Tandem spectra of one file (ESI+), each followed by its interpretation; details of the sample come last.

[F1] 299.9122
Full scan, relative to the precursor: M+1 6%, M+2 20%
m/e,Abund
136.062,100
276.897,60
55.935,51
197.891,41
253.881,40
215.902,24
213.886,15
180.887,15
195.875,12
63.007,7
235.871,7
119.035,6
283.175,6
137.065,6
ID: Likely inorganic or metal-containing ion. RT = 1.9 min Energy setting: 57.

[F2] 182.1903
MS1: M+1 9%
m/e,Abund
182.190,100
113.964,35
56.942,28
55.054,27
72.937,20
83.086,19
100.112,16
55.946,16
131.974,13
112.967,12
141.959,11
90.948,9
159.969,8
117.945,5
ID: Composition C12H24N+; not identified further. RT = 1.9 min Energy setting: 57.

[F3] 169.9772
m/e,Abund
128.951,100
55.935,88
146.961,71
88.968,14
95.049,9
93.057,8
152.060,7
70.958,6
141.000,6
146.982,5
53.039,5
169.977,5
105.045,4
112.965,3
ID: Likely inorganic or metal-containing ion. RT = 1.9 min Energy setting: 57.

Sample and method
Organism or sample type: Homo sapiens
Mass spectrometer: Thermo Q Exactive HF hybrid Orbitrap
Study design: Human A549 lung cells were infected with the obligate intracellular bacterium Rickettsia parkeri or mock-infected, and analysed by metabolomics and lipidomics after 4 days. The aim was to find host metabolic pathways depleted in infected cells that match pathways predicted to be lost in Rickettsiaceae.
Strain: A549
Time: 4 days
Material: A549 cells
Treatment: mock infection (DMEM only)
This injection: genotype: Human
Project: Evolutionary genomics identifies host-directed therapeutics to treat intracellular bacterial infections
